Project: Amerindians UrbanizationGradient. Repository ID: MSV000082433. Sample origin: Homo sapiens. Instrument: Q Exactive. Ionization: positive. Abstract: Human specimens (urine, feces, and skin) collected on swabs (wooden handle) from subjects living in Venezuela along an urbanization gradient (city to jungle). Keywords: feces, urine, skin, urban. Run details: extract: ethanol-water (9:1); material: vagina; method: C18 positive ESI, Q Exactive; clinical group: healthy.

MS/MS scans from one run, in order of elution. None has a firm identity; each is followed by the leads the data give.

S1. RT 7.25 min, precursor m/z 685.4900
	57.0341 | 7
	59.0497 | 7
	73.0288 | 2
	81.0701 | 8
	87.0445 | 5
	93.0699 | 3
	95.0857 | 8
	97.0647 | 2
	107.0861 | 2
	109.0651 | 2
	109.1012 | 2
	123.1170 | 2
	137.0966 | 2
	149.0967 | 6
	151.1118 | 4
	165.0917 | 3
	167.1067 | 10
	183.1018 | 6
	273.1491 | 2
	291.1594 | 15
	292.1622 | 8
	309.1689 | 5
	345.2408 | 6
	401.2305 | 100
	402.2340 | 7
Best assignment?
By mass alone: 149.0967 C10H13O+, 95.0857 C7H11+, 81.0701 C6H9+, 59.0497 C3H7O+, 57.0341 C3H5O+.

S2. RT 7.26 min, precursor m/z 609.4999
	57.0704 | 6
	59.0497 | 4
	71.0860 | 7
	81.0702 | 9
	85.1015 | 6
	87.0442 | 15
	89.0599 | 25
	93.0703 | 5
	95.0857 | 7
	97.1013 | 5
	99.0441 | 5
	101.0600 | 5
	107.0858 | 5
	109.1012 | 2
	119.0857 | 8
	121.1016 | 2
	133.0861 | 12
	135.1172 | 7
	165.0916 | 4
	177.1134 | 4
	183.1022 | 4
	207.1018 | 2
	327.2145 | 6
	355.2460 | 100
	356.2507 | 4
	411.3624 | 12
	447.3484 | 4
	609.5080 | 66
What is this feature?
By mass alone: 135.1172 C10H15+, 119.0857 C9H11+, 107.0858 C8H11+, 95.0857 C7H11+, 89.0599 C4H9O2+, 87.0442 C4H7O2+, 85.1015 C6H13+, 81.0702 C6H9+, 71.0860 C5H11+, 57.0704 C4H9+.

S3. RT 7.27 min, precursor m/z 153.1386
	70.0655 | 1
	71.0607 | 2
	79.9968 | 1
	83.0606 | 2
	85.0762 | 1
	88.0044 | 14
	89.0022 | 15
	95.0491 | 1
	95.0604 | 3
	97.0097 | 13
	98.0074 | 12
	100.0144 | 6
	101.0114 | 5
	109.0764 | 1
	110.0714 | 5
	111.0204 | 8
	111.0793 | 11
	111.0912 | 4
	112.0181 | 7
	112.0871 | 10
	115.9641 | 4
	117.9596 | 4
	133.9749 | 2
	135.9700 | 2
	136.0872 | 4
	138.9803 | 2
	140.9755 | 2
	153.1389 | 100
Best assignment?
Best ion formula, uncertain: C9H17N2+. Another ion of the same compound would help confirm this.

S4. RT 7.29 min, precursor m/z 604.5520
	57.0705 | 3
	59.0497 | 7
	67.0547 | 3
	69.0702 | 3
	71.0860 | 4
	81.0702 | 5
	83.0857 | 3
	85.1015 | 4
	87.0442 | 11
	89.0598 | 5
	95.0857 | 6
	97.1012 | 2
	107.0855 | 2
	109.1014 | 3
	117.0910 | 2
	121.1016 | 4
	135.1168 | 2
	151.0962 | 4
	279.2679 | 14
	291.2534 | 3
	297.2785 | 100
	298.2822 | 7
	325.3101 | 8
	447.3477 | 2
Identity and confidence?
By mass alone: 95.0857 C7H11+, 87.0442 C4H7O2+, 59.0497 C3H7O+. Tentative formulas, best first: C35H74NO6+ 0.47.

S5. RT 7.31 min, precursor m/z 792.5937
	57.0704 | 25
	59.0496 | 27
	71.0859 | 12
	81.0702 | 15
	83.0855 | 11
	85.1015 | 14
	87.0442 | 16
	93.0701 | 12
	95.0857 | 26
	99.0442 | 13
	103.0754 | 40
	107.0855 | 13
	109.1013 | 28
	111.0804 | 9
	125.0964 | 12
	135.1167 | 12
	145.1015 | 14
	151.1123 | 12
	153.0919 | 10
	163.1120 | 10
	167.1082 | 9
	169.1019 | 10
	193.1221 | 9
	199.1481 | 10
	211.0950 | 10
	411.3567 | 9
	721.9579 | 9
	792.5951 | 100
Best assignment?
A weak lead: PC O-38:6, C46H82NO7P, [M+H]+. This scan alone may not settle the call. (p = 0.53).
Peak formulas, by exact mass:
  57.0704: C4H9+
  59.0496: C3H7O+
  71.0859: C5H11+
  81.0702: C6H9+
  83.0855: C6H11+
  85.1015: C6H13+
  87.0442: C4H7O2+
  93.0701: C7H9+
  95.0857: C7H11+
  99.0442: C5H7O2+
  103.0754: C5H11O2+
  107.0855: C8H11+
  109.1013: C8H13+
  111.0804: C7H11O+
  135.1167: C10H15+
  145.1015: C11H13+
  151.1123: C10H15O+
  153.0919: C9H13O2+
  163.1120: C11H15O+
  169.1019: C13H13+
  193.1221: C12H17O2+
  199.1481: C15H19+
  792.5951: C46H83NO7P+ precursor

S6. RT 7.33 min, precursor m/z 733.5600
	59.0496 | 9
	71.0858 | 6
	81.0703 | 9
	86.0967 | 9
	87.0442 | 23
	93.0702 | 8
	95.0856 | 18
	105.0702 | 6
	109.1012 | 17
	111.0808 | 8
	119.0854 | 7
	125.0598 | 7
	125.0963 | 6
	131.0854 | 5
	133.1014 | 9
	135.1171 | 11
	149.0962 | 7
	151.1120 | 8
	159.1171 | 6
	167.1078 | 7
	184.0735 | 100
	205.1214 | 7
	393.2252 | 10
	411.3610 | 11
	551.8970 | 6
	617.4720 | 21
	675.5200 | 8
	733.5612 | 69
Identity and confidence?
By mass alone: 159.1171 C12H15+, 151.1120 C10H15O+, 135.1171 C10H15+, 131.0854 C10H11+, 119.0854 C9H11+, 111.0808 C7H11O+, 109.1012 C8H13+, 105.0702 C8H9+, 95.0856 C7H11+, 93.0702 C7H9+, 87.0442 C4H7O2+, 86.0967 C5H12N+, 81.0703 C6H9+, 71.0858 C5H11+, 59.0496 C3H7O+.

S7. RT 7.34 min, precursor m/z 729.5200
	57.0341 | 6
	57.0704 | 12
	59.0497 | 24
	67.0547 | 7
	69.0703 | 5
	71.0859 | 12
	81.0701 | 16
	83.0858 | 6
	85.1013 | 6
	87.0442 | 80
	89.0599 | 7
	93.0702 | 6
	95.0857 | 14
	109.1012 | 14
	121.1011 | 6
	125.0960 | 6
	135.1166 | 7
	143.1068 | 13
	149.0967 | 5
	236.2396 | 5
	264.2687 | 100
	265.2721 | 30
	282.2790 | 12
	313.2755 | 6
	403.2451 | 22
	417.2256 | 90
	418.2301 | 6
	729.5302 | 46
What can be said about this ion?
By mass alone: 149.0967 C10H13O+, 143.1068 C8H15O2+, 135.1166 C10H15+, 109.1012 C8H13+, 95.0857 C7H11+, 93.0702 C7H9+, 89.0599 C4H9O2+, 87.0442 C4H7O2+, 85.1013 C6H13+, 83.0858 C6H11+, 81.0701 C6H9+, 71.0859 C5H11+, 69.0703 C5H9+, 67.0547 C5H7+, 59.0497 C3H7O+, 57.0704 C4H9+, 57.0341 C3H5O+.

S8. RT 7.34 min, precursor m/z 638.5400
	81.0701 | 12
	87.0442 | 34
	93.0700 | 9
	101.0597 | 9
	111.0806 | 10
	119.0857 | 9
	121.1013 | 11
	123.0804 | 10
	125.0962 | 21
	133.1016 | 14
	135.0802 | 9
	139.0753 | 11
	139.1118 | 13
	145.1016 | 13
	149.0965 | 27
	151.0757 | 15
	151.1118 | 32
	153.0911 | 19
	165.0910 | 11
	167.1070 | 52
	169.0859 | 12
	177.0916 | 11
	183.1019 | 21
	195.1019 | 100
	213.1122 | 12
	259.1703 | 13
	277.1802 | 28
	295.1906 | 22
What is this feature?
By mass alone: 149.0965 C10H13O+, 145.1016 C11H13+, 119.0857 C9H11+, 111.0806 C7H11O+, 93.0700 C7H9+, 87.0442 C4H7O2+, 81.0701 C6H9+.

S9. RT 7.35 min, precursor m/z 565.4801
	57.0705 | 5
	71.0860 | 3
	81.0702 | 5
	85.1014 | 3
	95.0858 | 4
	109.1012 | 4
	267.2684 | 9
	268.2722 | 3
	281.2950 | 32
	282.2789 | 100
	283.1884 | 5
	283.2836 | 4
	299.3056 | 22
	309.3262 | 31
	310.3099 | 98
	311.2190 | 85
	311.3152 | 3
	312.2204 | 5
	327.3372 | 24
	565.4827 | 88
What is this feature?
By mass alone: 81.0702 C6H9+, 57.0705 C4H9+.

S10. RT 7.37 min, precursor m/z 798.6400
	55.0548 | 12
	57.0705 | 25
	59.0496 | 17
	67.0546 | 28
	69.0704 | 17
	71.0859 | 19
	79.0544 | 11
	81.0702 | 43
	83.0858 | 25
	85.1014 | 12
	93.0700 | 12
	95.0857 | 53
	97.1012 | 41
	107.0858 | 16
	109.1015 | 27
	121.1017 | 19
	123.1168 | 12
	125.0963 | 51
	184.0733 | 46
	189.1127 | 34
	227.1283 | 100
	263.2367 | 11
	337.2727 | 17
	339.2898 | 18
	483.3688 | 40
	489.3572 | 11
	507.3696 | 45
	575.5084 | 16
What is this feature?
By mass alone: 123.1168 C9H15+, 109.1015 C8H13+, 107.0858 C8H11+, 97.1012 C7H13+, 95.0857 C7H11+, 93.0700 C7H9+, 85.1014 C6H13+, 83.0858 C6H11+, 81.0702 C6H9+, 79.0544 C6H7+, 71.0859 C5H11+, 69.0704 C5H9+, 67.0546 C5H7+, 59.0496 C3H7O+, 57.0705 C4H9+, 55.0548 C4H7+.

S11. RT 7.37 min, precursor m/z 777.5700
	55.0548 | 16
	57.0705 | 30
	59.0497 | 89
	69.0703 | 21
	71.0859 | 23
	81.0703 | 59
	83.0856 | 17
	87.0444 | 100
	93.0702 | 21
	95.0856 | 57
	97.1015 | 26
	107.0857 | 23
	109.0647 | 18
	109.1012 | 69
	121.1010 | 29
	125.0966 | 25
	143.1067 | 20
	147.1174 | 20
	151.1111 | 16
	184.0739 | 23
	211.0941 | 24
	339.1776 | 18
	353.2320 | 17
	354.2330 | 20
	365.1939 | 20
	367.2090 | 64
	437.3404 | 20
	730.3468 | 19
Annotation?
By mass alone: 147.1174 C11H15+, 109.1012 C8H13+, 107.0857 C8H11+, 97.1015 C7H13+, 95.0856 C7H11+, 93.0702 C7H9+, 87.0444 C4H7O2+, 83.0856 C6H11+, 81.0703 C6H9+, 71.0859 C5H11+, 69.0703 C5H9+, 59.0497 C3H7O+, 57.0705 C4H9+, 55.0548 C4H7+.

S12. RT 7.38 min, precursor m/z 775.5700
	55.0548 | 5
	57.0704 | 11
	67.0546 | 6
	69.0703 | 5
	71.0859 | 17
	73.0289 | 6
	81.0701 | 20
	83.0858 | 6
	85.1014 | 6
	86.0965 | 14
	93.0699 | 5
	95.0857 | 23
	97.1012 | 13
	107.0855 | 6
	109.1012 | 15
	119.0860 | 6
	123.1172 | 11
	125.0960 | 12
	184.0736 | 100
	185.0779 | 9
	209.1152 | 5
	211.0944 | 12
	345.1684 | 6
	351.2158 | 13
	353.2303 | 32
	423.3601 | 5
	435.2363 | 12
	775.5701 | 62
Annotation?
By mass alone: 123.1172 C9H15+, 119.0860 C9H11+, 109.1012 C8H13+, 107.0855 C8H11+, 97.1012 C7H13+, 95.0857 C7H11+, 86.0965 C5H12N+, 85.1014 C6H13+, 83.0858 C6H11+, 81.0701 C6H9+, 73.0289 C3H5O2+, 71.0859 C5H11+, 69.0703 C5H9+, 67.0546 C5H7+, 57.0704 C4H9+, 55.0548 C4H7+.

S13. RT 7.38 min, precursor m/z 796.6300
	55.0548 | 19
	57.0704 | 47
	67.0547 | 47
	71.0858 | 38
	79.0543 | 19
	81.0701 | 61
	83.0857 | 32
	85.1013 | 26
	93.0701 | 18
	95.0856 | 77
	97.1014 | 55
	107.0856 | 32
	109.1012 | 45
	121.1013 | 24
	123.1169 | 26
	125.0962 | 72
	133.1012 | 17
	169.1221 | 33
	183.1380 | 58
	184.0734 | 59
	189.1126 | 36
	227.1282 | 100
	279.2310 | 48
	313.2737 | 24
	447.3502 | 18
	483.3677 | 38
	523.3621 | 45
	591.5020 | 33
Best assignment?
By mass alone: 123.1169 C9H15+, 109.1012 C8H13+, 107.0856 C8H11+, 97.1014 C7H13+, 95.0856 C7H11+, 93.0701 C7H9+, 85.1013 C6H13+, 83.0857 C6H11+, 81.0701 C6H9+, 79.0543 C6H7+, 71.0858 C5H11+, 67.0547 C5H7+, 57.0704 C4H9+, 55.0548 C4H7+.

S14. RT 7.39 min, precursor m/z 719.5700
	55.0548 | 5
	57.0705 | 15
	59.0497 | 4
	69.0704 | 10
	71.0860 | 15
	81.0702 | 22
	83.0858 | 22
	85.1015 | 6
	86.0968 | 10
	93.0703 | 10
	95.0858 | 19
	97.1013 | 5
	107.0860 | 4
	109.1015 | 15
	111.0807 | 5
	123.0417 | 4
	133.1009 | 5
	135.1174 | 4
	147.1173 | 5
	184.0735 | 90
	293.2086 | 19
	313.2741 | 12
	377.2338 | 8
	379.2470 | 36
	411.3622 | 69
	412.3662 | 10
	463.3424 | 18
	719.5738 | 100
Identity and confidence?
Likely formula C39H79N2O7P ([M+H]+, ion C39H80N2O7P+). This scan alone may not settle the call. (p = 0.81).
Peak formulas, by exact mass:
  55.0548: C4H7+
  57.0705: C4H9+
  59.0497: C3H7O+
  69.0704: C5H9+
  71.0860: C5H11+
  81.0702: C6H9+
  83.0858: C6H11+
  85.1015: C6H13+
  86.0968: C5H12N+
  93.0703: C7H9+
  95.0858: C7H11+
  97.1013: C7H13+
  107.0860: C8H11+
  109.1015: C8H13+
  111.0807: C7H11O+
  135.1174: C10H15+
  147.1173: C11H15+
  184.0735: C5H15NO4P+
  313.2741: C19H37O3+
  719.5738: C39H80N2O7P+ precursor

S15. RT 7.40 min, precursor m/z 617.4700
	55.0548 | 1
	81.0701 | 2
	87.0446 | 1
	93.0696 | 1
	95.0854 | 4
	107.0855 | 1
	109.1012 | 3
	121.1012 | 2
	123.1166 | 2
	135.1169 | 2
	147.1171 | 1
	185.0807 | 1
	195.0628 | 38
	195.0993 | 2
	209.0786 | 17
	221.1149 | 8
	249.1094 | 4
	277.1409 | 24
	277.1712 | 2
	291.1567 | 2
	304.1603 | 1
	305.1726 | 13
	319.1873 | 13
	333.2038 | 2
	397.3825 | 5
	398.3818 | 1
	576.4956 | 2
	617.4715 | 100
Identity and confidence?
By mass alone: 135.1169 C10H15+, 123.1166 C9H15+, 109.1012 C8H13+, 95.0854 C7H11+, 81.0701 C6H9+.

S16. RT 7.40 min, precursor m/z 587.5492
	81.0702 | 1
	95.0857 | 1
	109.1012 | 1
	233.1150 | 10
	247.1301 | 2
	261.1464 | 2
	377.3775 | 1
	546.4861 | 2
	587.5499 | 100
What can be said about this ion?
Best ion formula, uncertain: C36H72N2NaO2+. Another ion of the same compound would help confirm this.

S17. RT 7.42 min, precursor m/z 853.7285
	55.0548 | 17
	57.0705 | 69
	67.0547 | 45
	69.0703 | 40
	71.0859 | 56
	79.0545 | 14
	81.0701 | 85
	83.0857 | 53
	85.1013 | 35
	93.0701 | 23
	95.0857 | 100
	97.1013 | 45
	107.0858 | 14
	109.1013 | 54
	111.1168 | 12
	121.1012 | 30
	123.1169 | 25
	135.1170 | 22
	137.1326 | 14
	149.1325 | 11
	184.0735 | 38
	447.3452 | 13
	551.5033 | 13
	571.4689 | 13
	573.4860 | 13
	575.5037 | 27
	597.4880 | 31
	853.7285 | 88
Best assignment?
By mass alone: 149.1325 C11H17+, 137.1326 C10H17+, 135.1170 C10H15+, 123.1169 C9H15+, 111.1168 C8H15+, 109.1013 C8H13+, 107.0858 C8H11+, 97.1013 C7H13+, 95.0857 C7H11+, 93.0701 C7H9+, 85.1013 C6H13+, 83.0857 C6H11+, 81.0701 C6H9+, 79.0545 C6H7+, 71.0859 C5H11+, 69.0703 C5H9+, 67.0547 C5H7+, 57.0705 C4H9+, 55.0548 C4H7+.

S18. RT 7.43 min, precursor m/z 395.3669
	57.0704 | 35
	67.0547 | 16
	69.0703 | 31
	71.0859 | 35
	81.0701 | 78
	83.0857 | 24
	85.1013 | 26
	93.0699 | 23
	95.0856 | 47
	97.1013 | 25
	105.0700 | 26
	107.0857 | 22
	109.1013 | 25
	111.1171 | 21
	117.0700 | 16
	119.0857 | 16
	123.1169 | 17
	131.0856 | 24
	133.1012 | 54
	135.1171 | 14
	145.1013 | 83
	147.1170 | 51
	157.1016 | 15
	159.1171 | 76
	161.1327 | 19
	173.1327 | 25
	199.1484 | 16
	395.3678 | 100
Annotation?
Likely formula C29H50O2 ([M+H-2H2O]+, ion C29H47+). Class: Steroids and steroid derivatives. (p = 0.86).
Peak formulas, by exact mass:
  57.0704: C4H9+
  67.0547: C5H7+
  69.0703: C5H9+
  71.0859: C5H11+
  81.0701: C6H9+
  83.0857: C6H11+
  85.1013: C6H13+
  93.0699: C7H9+
  95.0856: C7H11+
  97.1013: C7H13+
  105.0700: C8H9+
  107.0857: C8H11+
  109.1013: C8H13+
  111.1171: C8H15+
  117.0700: C9H9+
  119.0857: C9H11+
  123.1169: C9H15+
  131.0856: C10H11+
  135.1171: C10H15+
  145.1013: C11H13+
  147.1170: C11H15+
  157.1016: C12H13+
  159.1171: C12H15+
  161.1327: C12H17+
  173.1327: C13H17+
  199.1484: C15H19+
  395.3678: C29H47+ precursor

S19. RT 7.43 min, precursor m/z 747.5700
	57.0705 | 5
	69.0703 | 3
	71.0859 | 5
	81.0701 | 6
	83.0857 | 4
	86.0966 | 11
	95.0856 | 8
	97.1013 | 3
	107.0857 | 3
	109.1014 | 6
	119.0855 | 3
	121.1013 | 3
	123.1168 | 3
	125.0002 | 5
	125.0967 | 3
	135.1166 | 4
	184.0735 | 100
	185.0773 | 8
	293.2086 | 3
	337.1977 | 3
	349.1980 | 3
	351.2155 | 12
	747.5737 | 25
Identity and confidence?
By mass alone: 109.1014 C8H13+, 95.0856 C7H11+, 86.0966 C5H12N+, 81.0701 C6H9+, 57.0705 C4H9+.
